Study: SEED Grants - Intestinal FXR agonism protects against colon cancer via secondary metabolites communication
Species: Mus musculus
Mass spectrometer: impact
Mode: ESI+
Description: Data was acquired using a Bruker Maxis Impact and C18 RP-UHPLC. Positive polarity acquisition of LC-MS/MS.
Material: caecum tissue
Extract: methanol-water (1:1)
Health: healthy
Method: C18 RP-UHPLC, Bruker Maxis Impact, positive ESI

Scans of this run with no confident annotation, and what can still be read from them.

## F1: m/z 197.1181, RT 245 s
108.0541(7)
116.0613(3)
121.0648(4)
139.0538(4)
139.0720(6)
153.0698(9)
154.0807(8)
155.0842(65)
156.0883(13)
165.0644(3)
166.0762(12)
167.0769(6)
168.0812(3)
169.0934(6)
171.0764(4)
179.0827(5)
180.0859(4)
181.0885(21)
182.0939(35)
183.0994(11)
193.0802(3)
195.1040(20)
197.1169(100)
Mass differences fit CH5N to 166.0762. Low-mass fragments fit 121.0648 C8H9O+.

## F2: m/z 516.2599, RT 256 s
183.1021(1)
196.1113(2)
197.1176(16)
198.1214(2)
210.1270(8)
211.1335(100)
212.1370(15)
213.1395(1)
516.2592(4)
Ion formula probably C28H38NO8+. This scan alone may not settle the call.

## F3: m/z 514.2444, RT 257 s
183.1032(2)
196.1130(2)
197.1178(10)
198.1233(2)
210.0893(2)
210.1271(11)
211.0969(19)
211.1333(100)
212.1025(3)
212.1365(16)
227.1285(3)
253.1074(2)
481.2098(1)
Unassigned.

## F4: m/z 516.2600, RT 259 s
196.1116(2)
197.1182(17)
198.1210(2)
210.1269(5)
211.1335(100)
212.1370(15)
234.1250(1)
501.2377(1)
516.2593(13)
Ion formula probably C28H38NO8+. This scan alone may not settle the call.

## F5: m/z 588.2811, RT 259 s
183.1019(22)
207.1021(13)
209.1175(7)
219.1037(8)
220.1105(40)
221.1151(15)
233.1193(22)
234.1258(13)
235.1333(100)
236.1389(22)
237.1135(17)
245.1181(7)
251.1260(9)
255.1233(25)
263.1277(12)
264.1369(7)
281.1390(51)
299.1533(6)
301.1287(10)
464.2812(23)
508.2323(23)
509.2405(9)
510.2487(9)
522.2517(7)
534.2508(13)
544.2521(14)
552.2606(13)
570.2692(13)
Mass differences fit 2 H2O to 552.2606, 3 H2O to 534.2508.

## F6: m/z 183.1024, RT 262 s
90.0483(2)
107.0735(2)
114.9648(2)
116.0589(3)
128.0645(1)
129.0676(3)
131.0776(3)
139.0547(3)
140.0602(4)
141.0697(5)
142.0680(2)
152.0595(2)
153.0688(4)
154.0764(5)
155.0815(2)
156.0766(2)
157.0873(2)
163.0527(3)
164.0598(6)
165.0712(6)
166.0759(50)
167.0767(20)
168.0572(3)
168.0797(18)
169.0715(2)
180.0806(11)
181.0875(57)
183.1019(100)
Ion formula probably C10H15O3+. Possibly formed in the source.

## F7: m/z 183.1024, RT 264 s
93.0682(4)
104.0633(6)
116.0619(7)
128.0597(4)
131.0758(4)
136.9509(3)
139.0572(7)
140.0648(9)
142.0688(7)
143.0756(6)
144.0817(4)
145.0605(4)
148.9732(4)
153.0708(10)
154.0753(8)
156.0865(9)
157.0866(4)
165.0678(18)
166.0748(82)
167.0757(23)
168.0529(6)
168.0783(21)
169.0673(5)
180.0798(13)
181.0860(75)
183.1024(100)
Ion formula probably C10H15O3+. Possibly formed in the source.

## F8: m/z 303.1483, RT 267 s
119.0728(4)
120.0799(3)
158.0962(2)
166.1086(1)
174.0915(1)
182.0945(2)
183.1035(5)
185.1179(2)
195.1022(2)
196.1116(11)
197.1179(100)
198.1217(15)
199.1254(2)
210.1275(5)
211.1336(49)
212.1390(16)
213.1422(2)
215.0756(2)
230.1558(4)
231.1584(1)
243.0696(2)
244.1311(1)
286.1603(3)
Tentative formulas, best first: C12H23N4O3S+ (score 0.30, explains 74%).

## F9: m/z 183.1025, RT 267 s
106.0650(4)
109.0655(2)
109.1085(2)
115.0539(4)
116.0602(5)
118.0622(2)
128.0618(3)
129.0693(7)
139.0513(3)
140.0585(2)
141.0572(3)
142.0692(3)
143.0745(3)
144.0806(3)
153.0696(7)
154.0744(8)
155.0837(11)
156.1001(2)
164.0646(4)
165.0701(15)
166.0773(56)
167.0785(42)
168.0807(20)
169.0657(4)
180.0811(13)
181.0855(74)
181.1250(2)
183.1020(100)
Mass differences fit NH3 to 166.0773. Low-mass fragments fit 115.0539 C9H7+.

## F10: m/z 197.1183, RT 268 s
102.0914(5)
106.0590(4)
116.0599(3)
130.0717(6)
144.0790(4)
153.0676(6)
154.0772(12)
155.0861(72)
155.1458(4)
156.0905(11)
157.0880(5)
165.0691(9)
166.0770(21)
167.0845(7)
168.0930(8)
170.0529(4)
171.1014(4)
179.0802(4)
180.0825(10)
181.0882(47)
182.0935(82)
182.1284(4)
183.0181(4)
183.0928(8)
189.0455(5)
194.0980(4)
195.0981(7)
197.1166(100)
Mass differences fit CH5N to 166.0770. Low-mass fragments fit 102.0914 C5H12NO+.

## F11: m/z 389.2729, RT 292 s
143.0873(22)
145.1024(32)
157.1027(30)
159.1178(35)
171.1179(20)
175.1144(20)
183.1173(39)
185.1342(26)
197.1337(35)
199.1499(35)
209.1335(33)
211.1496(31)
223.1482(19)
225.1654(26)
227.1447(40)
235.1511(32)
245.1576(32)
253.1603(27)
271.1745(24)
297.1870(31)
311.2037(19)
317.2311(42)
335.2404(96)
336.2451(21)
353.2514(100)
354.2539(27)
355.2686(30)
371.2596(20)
Low-mass fragments fit 171.1179 C13H15+, 159.1178 C12H15+.

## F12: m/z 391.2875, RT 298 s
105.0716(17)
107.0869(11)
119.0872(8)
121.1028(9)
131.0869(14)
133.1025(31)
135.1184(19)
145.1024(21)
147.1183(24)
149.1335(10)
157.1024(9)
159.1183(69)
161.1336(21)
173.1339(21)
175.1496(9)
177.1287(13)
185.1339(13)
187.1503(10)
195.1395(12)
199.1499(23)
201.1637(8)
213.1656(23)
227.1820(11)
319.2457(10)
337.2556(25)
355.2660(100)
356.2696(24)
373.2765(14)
Mass differences fit 2 H2O to 355.2660, 3 H2O to 337.2556. Low-mass fragments fit 149.1335 C11H17+.

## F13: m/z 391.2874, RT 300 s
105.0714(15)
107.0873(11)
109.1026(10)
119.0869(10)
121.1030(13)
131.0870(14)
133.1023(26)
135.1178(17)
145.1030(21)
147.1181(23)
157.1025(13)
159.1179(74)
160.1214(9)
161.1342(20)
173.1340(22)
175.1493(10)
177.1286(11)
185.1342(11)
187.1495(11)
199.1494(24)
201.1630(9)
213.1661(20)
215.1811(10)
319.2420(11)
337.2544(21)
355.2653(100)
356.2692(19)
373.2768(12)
Mass differences fit H2O to 373.2768. Low-mass fragments fit 135.1178 C10H15+.

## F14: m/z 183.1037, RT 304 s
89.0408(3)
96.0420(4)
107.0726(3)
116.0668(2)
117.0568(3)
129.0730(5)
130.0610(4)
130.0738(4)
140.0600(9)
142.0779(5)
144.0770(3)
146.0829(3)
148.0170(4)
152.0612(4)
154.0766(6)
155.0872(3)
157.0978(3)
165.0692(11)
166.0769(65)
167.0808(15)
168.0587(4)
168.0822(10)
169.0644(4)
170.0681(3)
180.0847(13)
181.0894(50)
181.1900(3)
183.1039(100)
Mass differences fit NH3 to 166.0769.

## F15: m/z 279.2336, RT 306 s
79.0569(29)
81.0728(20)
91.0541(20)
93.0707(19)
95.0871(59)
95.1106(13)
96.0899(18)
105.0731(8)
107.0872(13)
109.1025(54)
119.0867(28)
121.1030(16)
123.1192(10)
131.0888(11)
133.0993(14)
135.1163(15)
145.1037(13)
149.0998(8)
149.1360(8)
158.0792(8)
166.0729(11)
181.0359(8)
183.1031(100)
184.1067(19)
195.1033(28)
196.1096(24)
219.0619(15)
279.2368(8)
Low-mass fragments fit 93.0707 C7H9+, 91.0541 C7H7+.

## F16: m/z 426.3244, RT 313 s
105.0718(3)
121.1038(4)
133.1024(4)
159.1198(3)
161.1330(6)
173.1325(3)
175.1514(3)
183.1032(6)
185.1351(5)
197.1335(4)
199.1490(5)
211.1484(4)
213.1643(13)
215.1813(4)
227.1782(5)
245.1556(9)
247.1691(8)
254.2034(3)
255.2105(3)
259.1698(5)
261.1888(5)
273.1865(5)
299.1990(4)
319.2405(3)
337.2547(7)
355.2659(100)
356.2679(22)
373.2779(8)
Low-mass fragments fit 161.1330 C12H17+. Tentative formulas, best first: C24H45ClN3O+ (score 0.09, explains 57%).

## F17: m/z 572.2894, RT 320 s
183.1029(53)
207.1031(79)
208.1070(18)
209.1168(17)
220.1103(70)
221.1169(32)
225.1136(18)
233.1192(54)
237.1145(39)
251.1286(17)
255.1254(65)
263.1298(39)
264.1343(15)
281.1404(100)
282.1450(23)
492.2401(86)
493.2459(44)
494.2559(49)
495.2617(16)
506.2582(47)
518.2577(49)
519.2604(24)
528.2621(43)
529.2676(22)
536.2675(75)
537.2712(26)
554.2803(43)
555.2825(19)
Mass differences fit H2O to 554.2803, 3 H2O to 518.2577.

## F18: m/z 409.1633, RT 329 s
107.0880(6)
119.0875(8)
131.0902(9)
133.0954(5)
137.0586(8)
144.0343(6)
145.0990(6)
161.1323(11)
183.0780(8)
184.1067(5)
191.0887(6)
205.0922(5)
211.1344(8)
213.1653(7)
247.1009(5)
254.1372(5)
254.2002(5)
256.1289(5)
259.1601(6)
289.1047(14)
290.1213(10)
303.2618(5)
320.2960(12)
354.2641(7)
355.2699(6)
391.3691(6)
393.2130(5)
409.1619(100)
Ion formula probably C22H26NaO6+. This scan alone may not settle the call.

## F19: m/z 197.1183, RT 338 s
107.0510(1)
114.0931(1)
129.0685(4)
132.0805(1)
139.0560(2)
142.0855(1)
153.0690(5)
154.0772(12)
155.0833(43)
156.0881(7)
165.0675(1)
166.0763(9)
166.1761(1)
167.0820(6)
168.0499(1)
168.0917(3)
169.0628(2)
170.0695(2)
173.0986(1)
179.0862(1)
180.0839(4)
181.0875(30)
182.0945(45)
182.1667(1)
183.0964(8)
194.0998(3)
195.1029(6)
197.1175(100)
Mass differences fit CH5N to 166.0763. Low-mass fragments fit 167.0820 C8H11N2O2+.
